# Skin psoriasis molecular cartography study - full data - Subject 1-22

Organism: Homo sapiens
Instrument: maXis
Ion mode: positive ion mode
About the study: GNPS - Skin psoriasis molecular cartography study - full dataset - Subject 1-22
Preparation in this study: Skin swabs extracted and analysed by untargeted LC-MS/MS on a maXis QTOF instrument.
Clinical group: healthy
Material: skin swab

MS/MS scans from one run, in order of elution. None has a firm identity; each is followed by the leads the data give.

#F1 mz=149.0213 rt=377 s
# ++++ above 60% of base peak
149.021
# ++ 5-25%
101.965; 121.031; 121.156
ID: Ion formula probably C6H6NaO3+. This scan alone may not settle the call.

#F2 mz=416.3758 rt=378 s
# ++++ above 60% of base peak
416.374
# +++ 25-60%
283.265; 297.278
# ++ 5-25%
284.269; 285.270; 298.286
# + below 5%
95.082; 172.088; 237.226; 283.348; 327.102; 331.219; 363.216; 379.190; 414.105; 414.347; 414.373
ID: Ion formula probably C24H50NO4+.
Fragment ions: 283.265 = C18H35O2+ (C6H15NO2 lost) | 297.278 = C19H37O2+ (C5H13NO2 lost) | 416.374 = precursor

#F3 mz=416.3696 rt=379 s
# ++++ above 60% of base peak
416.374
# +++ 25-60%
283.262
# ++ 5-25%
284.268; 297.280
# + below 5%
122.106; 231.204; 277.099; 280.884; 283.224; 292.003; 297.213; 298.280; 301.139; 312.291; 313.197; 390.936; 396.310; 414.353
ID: Ion formula probably C24H50NO4+. This scan alone may not settle the call.
Fragment ions: 283.262 = C18H35O2+ (C6H15NO2 lost) | 297.280 = C19H37O2+ (C5H13NO2 lost) | 416.374 = precursor

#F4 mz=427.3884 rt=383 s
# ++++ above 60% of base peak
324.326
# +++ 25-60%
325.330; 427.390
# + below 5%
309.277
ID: [M+H]+ of C25H50N2O3; a weak lead is carboxymethyl-dimethyl-[3-(octadecanoylamino)propyl]azanium, CCCCCCCCCCCCCCCCCC(=O)NCCC[N+](C)(C)CC(=O)[O-] or something close to it.
Ranked candidates for C25H50N2O3 [M+H]+: carboxymethyl-dimethyl-[3-(octadecanoylamino)propyl]azanium, CCCCCCCCCCCCCCCCCC(=O)NCCC[N+](C)(C)CC(=O)[O-], p=69% | CC(C)CCCCCCCCCCCCCCC(=O)NCCC[N+](C)(C)CC(=O)[O-], p=6% | not listed, p=25%
Fragment ions: 309.277 = C20H37O2+ (C5H14N2O lost) | 324.326 = C21H42NO+ (C4H9NO2 lost) | 427.390 = precursor

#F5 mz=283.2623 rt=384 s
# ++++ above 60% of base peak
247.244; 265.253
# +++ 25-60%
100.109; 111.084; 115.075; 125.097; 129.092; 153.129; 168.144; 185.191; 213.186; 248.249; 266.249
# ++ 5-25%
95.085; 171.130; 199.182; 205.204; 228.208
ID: Ion C18H35O2+, likely [M+H]+ of C18H34O2; structure open. Class: Lactones.
Ranked candidates for C18H34O2 [M+H]+: 5-tetradecyloxolan-2-one, CCCCCCCCCCCCCCC1CCC(=O)O1, p=33% | 16-propyl-oxacyclohexadecan-2-one, CCCC1CCCCCCCCCCCCCC(=O)O1, p=3% | not listed, p=64%
Fragment ions: 95.085 = C7H11+ (C11H24O2 lost) | 115.075 = C6H11O2+ (C12H24 lost) | 125.097 = C8H13O+ (C10H22O lost) | 129.092 = C7H13O2+ (C11H22 lost) | 185.191 = C12H25O+ (C6H10O lost) | 213.186 = C13H25O2+ (C5H10 lost) | 247.244 = C18H31+ (2 H2O lost) | 265.253 = C18H33O+ (H2O lost)

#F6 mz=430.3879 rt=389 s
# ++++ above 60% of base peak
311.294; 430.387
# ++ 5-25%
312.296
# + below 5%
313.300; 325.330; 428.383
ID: [M]+ of C25H52NO4; a weak lead is bis(2-hydroxyethyl)-methyl-(2-octadecanoyloxyethyl)azanium, CCCCCCCCCCCCCCCCCC(=O)OCC[N+](C)(CCO)CCO or something close to it.
Ranked candidates: bis(2-hydroxyethyl)-methyl-(2-octadecanoyloxyethyl)azanium, CCCCCCCCCCCCCCCCCC(=O)OCC[N+](C)(CCO)CCO as [M]+, p=62% | 2-(2-prop-2-enoxyethoxy)ethyl octadecanoate, C=CCOCCOCCOC(=O)CCCCCCCCCCCCCCCCC as [M+NH4]+, p=4% | 2-[2-[2-(methylamino)ethoxy]ethoxy]ethyl octadecanoate, CCCCCCCCCCCCCCCCCC(=O)OCCOCCOCCNC as [M+H]+, p=3% | not listed, p=31%
Fragment ions: 311.294 = C20H39O2+ (C5H13NO2 lost) | 430.387 = precursor

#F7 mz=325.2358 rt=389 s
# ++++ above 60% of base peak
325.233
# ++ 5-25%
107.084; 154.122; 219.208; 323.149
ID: Ion C17H34NaO4+, likely [M+Na]+ of C17H34O4; structure open. This scan alone may not settle the call.

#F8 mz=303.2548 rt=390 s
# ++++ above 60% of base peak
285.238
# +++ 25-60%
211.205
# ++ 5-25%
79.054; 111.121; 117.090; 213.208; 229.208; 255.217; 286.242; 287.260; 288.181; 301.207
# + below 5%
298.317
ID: Composition C17H35O4+; not identified further. This scan alone may not settle the call. Much of the strong signal is not assigned to this ion.

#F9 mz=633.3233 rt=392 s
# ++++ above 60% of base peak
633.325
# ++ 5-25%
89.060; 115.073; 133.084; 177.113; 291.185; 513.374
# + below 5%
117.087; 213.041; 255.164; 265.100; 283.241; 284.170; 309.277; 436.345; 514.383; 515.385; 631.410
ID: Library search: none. No confident formula. By mass alone: 89.060 C4H9O2+. Possible markers: 89.060 (polyethylene glycol unit).

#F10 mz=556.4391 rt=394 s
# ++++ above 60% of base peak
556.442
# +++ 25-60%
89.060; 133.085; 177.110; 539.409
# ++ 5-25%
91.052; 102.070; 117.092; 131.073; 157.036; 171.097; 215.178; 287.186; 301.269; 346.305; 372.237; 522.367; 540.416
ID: Ion formula probably C28H62NO9+.

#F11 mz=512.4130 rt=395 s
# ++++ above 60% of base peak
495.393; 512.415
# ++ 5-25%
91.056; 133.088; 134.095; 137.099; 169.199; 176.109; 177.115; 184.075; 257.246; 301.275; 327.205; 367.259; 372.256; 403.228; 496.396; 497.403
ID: Composition C26H58NO8+; not identified further.

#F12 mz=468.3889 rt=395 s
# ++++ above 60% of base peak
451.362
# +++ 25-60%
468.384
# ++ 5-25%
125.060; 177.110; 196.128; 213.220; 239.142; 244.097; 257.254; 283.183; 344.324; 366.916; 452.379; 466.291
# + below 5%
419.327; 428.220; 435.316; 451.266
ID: Ion C24H54NO7+, likely [M+NH4]+ of C24H50O7; structure open. This scan alone may not settle the call.
Ranked candidates for C24H50O7 [M+NH4]+: Hexaethylene glycol monododecyl ether, CCCCCCCCCCCCOCCOCCOCCOCCOCCOCCO, p=24% | not listed, p=76%
Fragment ions: 125.060 = C7H9O2+ | 213.220 = C14H29O+ | 451.362 = C24H51O7+ (NH3 lost) | 468.384 = precursor

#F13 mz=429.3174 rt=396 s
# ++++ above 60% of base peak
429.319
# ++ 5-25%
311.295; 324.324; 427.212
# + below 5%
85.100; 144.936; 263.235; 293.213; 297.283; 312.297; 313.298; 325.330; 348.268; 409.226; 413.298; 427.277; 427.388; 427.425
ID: Ion formula probably C24H45O6+. This scan alone may not settle the call.

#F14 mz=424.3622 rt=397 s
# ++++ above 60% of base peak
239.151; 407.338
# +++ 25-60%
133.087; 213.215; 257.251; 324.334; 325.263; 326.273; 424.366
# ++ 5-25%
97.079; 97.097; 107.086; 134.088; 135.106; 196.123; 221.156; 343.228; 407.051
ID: [M+NH4]+ of C22H46O6; probably Laureth-5, CCCCCCCCCCCCOCCOCCOCCOCCOCCO or a near isomer.

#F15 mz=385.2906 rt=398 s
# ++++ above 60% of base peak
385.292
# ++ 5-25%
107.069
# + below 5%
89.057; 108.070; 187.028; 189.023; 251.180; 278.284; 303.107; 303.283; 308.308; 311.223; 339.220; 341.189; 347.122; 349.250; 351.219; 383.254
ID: [M+Na]+ of C20H42O5; probably 3,6,9,12-Tetraoxatetracosan-1-ol, CCCCCCCCCCCCOCCOCCOCCOCCO or a near isomer. Class: Organooxygen compounds. Another ion of the same compound would help confirm this.
Fragment ions: 107.069 = C4H11O3+ | 385.292 = precursor

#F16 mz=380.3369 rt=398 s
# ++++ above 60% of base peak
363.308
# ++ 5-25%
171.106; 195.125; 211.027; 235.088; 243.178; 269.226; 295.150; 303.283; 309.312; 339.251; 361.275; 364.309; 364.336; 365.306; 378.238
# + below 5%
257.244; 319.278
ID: [M+NH4]+ of C20H42O5; a weak lead is 3,6,9,12-Tetraoxatetracosan-1-ol, CCCCCCCCCCCCOCCOCCOCCOCCO or something close to it.
Ranked candidates for C20H42O5 [M+NH4]+: 3,6,9,12-Tetraoxatetracosan-1-ol, CCCCCCCCCCCCOCCOCCOCCOCCO, p=52% | not listed, p=48%
Fragment ions: 363.308 = C20H43O5+ (NH3 lost)

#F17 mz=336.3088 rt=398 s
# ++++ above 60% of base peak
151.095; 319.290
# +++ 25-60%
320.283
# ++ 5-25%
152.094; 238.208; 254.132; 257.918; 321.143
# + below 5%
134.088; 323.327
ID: Ion formula probably C18H42NO4+. This scan alone may not settle the call. Much of the strong signal is not assigned to this ion.

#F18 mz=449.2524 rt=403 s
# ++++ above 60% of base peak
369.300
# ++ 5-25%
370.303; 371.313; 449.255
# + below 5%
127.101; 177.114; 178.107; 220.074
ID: Ion formula probably C20H42NaO7S+. This scan alone may not settle the call.

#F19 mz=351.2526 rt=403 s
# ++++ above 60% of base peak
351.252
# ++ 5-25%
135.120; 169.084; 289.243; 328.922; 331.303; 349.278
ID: Ion formula probably C19H36NaO4+. Another ion of the same compound would help confirm this.

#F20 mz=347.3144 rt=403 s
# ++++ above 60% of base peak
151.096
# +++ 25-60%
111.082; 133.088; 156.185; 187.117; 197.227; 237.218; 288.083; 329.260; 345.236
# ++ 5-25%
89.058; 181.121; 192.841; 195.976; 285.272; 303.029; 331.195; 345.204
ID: Composition C20H43O4+; not identified further. This scan alone may not settle the call. Much of the strong signal is not assigned to this ion.

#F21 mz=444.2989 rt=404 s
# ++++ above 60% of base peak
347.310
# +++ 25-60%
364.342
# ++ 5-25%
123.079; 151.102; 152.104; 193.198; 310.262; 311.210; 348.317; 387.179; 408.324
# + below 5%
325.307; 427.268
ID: Composition C20H46NO7S+; not identified further. Another ion of the same compound would help confirm this. Much of the strong signal is not assigned to this ion.

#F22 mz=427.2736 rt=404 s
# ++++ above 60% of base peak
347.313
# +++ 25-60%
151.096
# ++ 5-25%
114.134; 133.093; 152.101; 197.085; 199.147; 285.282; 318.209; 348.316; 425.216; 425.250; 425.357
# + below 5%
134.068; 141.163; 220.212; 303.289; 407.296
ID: [M+H]+ of C20H42O7S; a weak lead is 2-[2-(2-tetradecoxyethoxy)ethoxy]ethyl hydrogen sulfate, CCCCCCCCCCCCCCOCCOCCOCCOS(=O)(=O)O or something close to it. This scan alone may not settle the call.
Ranked candidates for C20H42O7S [M+H]+: 2-[2-(2-tetradecoxyethoxy)ethoxy]ethyl hydrogen sulfate, CCCCCCCCCCCCCCOCCOCCOCCOS(=O)(=O)O, p=63% | not listed, p=37%
Fragment ions: 141.163 = C10H21+ | 151.096 = C6H15O4+ | 197.085 = C7H17O4S+ | 199.147 = C15H19+ | 303.289 = C18H39O3+ (C2H4O4S lost) | 347.313 = C20H43O4+ (SO3 lost)

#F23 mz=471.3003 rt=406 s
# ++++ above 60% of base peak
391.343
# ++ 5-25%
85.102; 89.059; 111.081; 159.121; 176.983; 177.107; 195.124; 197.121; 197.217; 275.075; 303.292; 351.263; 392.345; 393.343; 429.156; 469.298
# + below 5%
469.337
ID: Ion formula probably C22H47O8S+. This scan alone may not settle the call.
Ranked candidates for C22H46O8S [M+H]+: CCCCCCCCCCCCCCOCCOCCOCCOCCOS(=O)(=O)O, p=27% | CCCCCCCCCCCCOCCOCCOCCOCC(CC)OS(=O)(=O)O, p=9% | CCCCCCCCCCOCCCOCCCOCCCOCCCOS(=O)(=O)O, p=4% | not listed, p=60%
Fragment ions: 89.059 = C4H9O2+ | 111.081 = C7H11O+ | 159.121 = C9H19S+ | 391.343 = C22H47O5+ (SO3 lost)

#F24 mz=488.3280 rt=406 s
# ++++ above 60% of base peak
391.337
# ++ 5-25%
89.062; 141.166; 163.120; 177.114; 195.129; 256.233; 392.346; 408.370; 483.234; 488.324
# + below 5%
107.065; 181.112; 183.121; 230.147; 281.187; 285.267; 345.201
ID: Ion formula probably C22H50NO8S+. This scan alone may not settle the call. Much of the strong signal is not assigned to this ion.

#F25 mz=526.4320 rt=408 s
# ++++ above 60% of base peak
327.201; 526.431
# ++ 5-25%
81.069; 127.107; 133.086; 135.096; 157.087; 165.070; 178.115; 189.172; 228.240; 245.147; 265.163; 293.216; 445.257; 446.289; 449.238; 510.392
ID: Ion C27H60NO8+, likely [M+NH4]+ of C27H56O8; structure open. This scan alone may not settle the call.
Ranked candidates for C27H56O8 [M+NH4]+: CCCCCCCCCCCCCOCCOCCOCCOCCOCCOCCOCCO, p=18% | CC(C)CCCCCCCCCCOCCOCCOCCOCCOCCOCCOCCO, p=13% | not listed, p=69%
Fragment ions: 81.069 = C6H9+ | 157.087 = C8H13O3+ | 265.163 = C12H25O6+ | 327.201 = C14H31O8+ (C13H29N lost) | 526.431 = precursor
